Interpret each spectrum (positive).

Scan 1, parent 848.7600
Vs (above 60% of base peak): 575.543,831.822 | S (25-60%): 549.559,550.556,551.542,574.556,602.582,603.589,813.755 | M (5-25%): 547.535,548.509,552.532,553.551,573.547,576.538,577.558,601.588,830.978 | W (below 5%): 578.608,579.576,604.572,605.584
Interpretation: Best ion formula, uncertain: C53H100NO6+. What was isolated is the M+2 isotope of that ion. Retention time: 27.3 min.

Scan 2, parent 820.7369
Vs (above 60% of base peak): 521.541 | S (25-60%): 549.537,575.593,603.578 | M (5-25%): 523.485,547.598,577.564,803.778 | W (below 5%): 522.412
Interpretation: Best ion formula, uncertain: C51H98NO6+. This scan alone may not settle the call. Retention time: 27.0 min.

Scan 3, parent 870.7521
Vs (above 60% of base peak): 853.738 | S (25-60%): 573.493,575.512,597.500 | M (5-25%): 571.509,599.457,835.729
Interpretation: Best ion formula, uncertain: C55H100NO6+. This scan alone may not settle the call. Retention time: 26.8 min.

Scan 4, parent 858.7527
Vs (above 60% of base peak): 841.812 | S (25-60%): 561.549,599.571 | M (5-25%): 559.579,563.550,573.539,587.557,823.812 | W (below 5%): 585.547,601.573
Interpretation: Best ion formula, uncertain: C54H100NO6+. Retention time: 27.0 min.

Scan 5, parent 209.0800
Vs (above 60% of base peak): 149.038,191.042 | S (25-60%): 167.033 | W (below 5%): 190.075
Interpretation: Best ion formula, uncertain: C11H13O4+. This scan alone may not settle the call. Some main peaks are unassigned, so the spectrum may be mixed. Retention time: 27.1 min.

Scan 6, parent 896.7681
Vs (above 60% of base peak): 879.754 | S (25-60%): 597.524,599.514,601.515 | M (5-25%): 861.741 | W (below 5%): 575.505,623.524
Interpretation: Best ion formula, uncertain: C57H102NO6+. Retention time: 26.9 min.

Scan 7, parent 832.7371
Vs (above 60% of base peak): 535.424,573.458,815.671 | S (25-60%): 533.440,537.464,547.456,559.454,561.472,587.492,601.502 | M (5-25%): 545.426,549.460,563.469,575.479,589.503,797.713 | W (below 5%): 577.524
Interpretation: Best ion formula, uncertain: C52H98NO6+. Retention time: 26.9 min.

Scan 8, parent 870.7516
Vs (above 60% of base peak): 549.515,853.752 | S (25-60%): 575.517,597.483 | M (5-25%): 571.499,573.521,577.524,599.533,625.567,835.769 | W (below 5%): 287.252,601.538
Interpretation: Ion formula C55H100NO6+; adduct and structure open. Retention time: 27.0 min.

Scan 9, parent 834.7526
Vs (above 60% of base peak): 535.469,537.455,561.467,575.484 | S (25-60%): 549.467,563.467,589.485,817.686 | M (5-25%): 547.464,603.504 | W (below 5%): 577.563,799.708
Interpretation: Ion formula C52H100NO6+; adduct and structure open. Some main peaks are unassigned, so the spectrum may be mixed. Retention time: 27.3 min.

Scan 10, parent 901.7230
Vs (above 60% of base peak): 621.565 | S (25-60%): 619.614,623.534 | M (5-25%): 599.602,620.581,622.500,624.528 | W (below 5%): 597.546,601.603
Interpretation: Ion formula C57H98NaO6+; adduct and structure open. This scan alone may not settle the call. Retention time: 26.8 min.

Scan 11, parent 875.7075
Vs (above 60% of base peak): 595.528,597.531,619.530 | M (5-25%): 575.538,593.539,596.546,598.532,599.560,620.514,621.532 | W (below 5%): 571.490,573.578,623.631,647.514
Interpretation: Ion C55H96NaO6+, likely [M+Na]+ of C55H96O6; structure open. This scan alone may not settle the call. Retention time: 26.9 min.
Fragment ions: 619.530 C39H71O5+; 599.560 C37H75O5+; 598.532 C40H70O3+•

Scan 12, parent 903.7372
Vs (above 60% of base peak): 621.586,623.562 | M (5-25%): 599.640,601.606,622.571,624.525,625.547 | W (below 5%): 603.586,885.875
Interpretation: Ion formula C57H100NaO6+; adduct and structure open. This scan alone may not settle the call. Retention time: 27.3 min.

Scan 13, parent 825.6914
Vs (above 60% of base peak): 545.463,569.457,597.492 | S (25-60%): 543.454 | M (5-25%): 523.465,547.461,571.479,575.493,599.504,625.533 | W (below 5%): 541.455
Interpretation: Best ion formula, uncertain: C51H94NaO6+. This scan alone may not settle the call. Retention time: 27.2 min.

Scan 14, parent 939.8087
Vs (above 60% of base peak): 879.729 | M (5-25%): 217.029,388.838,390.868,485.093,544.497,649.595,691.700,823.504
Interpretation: Best ion formula, uncertain: C59H107N2O6+. Another ion of the same compound would help confirm this. Retention time: 27.3 min.
Fragment ions: 879.729 C56H97NO6+•; 691.700 C49H89N+•

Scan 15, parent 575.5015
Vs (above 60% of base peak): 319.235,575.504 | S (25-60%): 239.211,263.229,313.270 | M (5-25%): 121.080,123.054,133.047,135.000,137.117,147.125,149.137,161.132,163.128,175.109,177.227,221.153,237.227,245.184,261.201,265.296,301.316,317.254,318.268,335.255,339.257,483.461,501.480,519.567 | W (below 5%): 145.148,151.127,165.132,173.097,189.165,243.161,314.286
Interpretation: Ion formula C37H67O4+; adduct and structure open. This scan alone may not settle the call. Some main peaks are unassigned, so the spectrum may be mixed. Retention time: 27.3 min.

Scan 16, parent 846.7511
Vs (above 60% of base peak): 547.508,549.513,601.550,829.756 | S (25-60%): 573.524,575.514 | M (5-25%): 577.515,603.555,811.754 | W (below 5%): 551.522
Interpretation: Best ion formula, uncertain: C53H100NO6+. Retention time: 27.2 min.
Fragment ions: 573.524 C38H69O3+; 547.508 C36H67O3+

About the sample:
Organism: Homo sapiens
Instrument: LTQ Velos ETD
Sample: clinical group: undiagnosed disease network participant (proband or relative); material: blood plasma; method: LC-MS/MS lipidomics, positive mode
Data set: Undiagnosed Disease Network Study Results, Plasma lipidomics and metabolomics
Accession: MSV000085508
